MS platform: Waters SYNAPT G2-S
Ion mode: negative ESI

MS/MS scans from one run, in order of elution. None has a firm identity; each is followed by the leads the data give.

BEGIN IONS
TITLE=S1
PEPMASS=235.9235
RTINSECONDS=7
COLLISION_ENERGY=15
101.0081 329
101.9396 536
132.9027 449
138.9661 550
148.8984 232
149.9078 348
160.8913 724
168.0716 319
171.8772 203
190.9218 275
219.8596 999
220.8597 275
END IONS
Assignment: Reads as inorganic or metal-containing ion. A better scan would help confirm this.

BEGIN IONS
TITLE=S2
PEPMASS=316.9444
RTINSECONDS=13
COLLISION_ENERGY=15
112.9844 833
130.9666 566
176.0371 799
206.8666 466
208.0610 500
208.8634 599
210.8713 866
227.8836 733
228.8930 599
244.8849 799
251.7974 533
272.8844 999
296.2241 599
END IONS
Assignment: Reads as inorganic or metal-containing ion. A better scan would help confirm this.

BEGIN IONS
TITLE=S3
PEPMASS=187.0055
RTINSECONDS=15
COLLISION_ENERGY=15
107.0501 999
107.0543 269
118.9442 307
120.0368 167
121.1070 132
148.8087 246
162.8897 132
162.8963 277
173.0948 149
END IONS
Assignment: Ion formula C7H7O4S-; adduct and structure open. A better scan would help confirm this. Much of the strong signal is not assigned to this ion.

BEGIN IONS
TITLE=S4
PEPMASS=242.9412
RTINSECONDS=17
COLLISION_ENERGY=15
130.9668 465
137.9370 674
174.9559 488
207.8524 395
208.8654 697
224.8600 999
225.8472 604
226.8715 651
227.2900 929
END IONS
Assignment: Reads as inorganic or metal-containing ion. A better scan would help confirm this.

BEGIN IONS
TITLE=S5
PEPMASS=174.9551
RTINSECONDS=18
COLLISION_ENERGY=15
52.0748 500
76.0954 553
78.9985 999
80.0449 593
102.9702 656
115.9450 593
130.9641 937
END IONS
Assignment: Reads as inorganic or metal-containing ion. A better scan would help confirm this.

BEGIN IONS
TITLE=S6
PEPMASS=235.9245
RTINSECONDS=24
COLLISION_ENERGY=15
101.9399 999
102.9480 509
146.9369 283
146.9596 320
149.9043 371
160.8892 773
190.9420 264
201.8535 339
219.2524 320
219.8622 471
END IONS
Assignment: Reads as inorganic or metal-containing ion. A better scan would help confirm this.

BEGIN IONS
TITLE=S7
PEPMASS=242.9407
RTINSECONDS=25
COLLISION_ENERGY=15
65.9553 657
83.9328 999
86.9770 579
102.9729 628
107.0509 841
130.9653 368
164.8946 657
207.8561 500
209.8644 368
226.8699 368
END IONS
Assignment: Reads as inorganic or metal-containing ion. A better scan would help confirm this.

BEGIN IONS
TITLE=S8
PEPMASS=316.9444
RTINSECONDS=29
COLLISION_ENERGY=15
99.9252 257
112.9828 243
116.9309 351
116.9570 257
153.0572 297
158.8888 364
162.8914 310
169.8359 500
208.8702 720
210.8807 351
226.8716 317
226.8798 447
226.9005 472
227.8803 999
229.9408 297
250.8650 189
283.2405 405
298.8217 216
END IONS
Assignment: Reads as inorganic or metal-containing ion. A better scan would help confirm this.

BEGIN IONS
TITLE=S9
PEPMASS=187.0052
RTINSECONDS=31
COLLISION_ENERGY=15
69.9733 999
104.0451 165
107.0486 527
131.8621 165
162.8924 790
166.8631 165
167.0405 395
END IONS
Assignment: Ion formula C7H7O4S-; adduct and structure open. A better scan would help confirm this. Much of the strong signal is not assigned to this ion.

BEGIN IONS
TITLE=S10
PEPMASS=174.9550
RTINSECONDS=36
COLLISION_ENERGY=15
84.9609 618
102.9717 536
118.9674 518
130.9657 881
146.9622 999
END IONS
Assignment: Reads as inorganic or metal-containing ion.

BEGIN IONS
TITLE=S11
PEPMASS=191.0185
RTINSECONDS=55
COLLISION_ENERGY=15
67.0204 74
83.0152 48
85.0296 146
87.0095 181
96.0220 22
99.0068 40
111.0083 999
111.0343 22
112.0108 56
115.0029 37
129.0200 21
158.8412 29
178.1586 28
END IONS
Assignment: [M-H]- of C6H8O7, probably Citric acid, O=C(O)CC(O)(CC(=O)O)C(=O)O. Class: Carboxylic acids and derivatives.
Ranked candidates for C6H8O7 [M-H]-: Citric acid, O=C(O)CC(O)(CC(=O)O)C(=O)O (90%); other (10%)
Peaks: 111.0083 = C5H3O3- (loss of CH4O4); 87.0095 = C3H3O3- (loss of C3H4O4); 85.0296 = C4H5O2- (loss of C2H2O5); 83.0152 = C4H3O2- (loss of C2H4O5)

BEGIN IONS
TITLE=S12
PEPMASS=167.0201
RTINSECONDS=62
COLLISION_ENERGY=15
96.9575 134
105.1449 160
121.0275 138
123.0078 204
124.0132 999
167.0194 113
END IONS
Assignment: Ion formula C5H3N4O3-; adduct and structure open. A better scan would help confirm this. Much of the strong signal is not assigned to this ion.

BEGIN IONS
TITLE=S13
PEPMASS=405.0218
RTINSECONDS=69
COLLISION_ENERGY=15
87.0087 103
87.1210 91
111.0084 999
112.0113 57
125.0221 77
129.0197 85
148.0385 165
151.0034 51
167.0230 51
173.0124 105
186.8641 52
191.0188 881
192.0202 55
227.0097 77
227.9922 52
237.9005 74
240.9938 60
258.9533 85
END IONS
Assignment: Ranked ion formulas (unconfirmed): C17H13N2O6S2-, score 0.22.

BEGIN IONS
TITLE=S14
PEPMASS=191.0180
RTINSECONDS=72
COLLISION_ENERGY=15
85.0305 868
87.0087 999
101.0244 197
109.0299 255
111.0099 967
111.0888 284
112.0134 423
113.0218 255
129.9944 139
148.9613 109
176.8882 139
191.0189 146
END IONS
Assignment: [M-H]- of C6H8O7; best candidate, uncertain: Citric acid, O=C(O)CC(O)(CC(=O)O)C(=O)O.
Ranked candidates for C6H8O7 [M-H]-: Citric acid, O=C(O)CC(O)(CC(=O)O)C(=O)O (61%); 2-[(3R)-3,5,5-trihydroxy-2-oxooxolan-3-yl]acetic acid, O=C(O)CC1(O)CC(O)(O)OC1=O (5%); 2-(dioxiran-3-ylmethyl)-2-hydroxybutanedioic acid, O=C(O)CC(O)(CC1OO1)C(=O)O (4%); other (30%)
Peaks: 191.0189 = C6H7O7- precursor; 111.0099 = C5H3O3- (loss of CH4O4); 101.0244 = C4H5O3- (loss of C2H2O4); 87.0087 = C3H3O3- (loss of C3H4O4); 85.0305 = C4H5O2- (loss of C2H2O5)

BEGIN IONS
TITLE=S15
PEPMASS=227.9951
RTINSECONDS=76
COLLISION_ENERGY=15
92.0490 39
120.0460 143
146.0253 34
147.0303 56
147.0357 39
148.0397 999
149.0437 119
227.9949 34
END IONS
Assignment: Ion C8H6NO5S-, likely [M-H]- of C8H7NO5S; structure open. A better scan would help confirm this.
Ranked candidates for C8H7NO5S [M-H]-: 3-hydroxyindolin-2-one sulfate, O=S(=O)(O)OC1C(O)=Nc2ccccc21 (12%); (2-oxo-1,3-dihydroindol-5-yl) hydrogen sulfate, O=C1Cc2cc(OS(=O)(=O)O)ccc2N1 (5%); (5-hydroxy-1H-indol-6-yl) hydrogen sulfate, O=S(=O)(O)Oc1cc2[nH]ccc2cc1O (3%); other (80%)
Peaks: 227.9949 = C8H6NO5S- precursor; 148.0397 = C8H6NO2- (loss of SO3); 120.0460 = C7H6NO- (loss of CO4S)

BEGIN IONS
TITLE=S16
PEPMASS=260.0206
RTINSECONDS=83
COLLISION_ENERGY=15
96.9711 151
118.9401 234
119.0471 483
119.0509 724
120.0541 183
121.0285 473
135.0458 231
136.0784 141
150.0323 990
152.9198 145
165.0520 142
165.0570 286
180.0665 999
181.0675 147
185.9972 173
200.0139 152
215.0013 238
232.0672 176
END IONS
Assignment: No annotation.

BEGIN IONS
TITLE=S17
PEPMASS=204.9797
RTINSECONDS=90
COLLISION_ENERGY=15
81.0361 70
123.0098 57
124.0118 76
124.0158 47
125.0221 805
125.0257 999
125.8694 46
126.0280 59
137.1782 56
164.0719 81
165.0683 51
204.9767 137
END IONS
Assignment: Ion C6H5O6S-, likely [M-H]- of C6H6O6S; structure open. Class: Organic sulfuric acids and derivatives. A better scan would help confirm this.
Ranked candidates for C6H6O6S [M-H]-: Pyrogallol-2-O-sulfate, O=S(=O)(O)Oc1c(O)cccc1O (6%); 4-hydroxycatechol sulfate, O=S(=O)(O)Oc1cc(O)ccc1O (6%); Pyrogallol-1-O-sulphate, O=S(=O)(O)Oc1cccc(O)c1O (4%); (3,4-dihydroxyphenyl) hydrogen sulfate, O=S(=O)(O)Oc1ccc(O)c(O)c1 (in silico) (3%); other (81%)
Peaks: 125.0257 = C6H5O3- (loss of SO3)

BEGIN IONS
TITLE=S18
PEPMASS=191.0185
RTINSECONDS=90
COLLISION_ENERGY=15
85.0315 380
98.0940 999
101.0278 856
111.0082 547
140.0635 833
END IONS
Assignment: Ion formula probably C6H7O7-. A better scan would help confirm this. Much of the strong signal is not assigned to this ion.

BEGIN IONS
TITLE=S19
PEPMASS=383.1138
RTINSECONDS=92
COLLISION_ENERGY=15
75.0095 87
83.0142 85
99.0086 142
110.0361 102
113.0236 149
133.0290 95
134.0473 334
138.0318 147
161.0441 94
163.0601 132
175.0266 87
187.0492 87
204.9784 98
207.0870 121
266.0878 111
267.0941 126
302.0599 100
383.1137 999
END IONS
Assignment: Ion formula probably C21H19O7-. A better scan would help confirm this.

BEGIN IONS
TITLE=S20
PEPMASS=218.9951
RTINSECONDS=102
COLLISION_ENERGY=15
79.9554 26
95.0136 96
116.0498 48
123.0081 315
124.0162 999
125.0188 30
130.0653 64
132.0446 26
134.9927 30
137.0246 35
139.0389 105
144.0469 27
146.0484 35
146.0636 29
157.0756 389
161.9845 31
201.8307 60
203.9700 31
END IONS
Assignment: Ion C7H7O6S-, likely [M-H]- of C7H8O6S; structure open. Class: Organic sulfuric acids and derivatives.
Ranked candidates for C7H8O6S [M-H]-: Methylpyrogallol sulfate 1, COc1cccc(O)c1OS(=O)(=O)O (5%); Methylpyrogallol sulfate 2, COc1cccc(OS(=O)(=O)O)c1O (5%); 2-methylpyrogallol sulfate, COc1c(O)cccc1OS(=O)(=O)O (5%); other (85%)
Peaks: 139.0389 = C7H7O3- (loss of SO3); 95.0136 = C5H3O2- (loss of C2H4O4S)

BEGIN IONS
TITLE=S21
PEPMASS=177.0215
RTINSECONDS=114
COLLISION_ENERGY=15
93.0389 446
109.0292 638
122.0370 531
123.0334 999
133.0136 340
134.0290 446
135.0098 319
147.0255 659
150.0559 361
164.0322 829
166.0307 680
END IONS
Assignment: Ion formula probably C6H7O6-. What was isolated is the M+2 isotope of that ion.

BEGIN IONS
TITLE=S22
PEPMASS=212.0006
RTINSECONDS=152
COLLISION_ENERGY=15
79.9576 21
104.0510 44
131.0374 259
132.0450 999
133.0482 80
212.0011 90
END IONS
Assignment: [M-H]- of C8H7NO4S; best candidate, uncertain: Indoxyl sulfate, O=S(=O)(O)Oc1c[nH]c2ccccc12.
Ranked candidates for C8H7NO4S [M-H]-: Indoxyl sulfate, O=S(=O)(O)Oc1c[nH]c2ccccc12 (56%); other (44%)
Peaks: 212.0011 = C8H6NO4S- precursor; 132.0450 = C8H6NO- (loss of SO3); 104.0510 = C7H6N- (loss of CO4S)

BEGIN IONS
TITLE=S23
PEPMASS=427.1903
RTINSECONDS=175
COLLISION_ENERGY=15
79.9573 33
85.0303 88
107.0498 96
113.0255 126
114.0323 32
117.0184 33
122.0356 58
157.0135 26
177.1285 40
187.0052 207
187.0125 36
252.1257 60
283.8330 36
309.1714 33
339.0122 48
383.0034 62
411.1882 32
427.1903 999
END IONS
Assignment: Unassigned.

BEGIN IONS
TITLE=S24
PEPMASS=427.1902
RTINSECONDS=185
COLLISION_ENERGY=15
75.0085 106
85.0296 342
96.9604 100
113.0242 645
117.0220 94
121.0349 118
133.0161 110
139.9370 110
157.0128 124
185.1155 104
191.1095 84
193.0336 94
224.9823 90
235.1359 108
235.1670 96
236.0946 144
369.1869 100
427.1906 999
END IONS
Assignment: Unknown.

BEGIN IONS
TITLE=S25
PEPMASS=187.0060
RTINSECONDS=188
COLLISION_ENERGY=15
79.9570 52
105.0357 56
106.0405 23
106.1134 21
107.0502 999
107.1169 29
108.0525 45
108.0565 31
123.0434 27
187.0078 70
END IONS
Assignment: [M-H]- of C7H8O4S; best candidate, uncertain: p-Cresol sulfate, Cc1ccc(OS(=O)(=O)O)cc1.
Ranked candidates for C7H8O4S [M-H]-: p-Cresol sulfate, Cc1ccc(OS(=O)(=O)O)cc1 (59%); other (41%)
Peaks: 187.0078 = C7H7O4S- precursor; 107.0502 = C7H7O- (loss of SO3); 105.0357 = C7H5O- (loss of H2O3S)
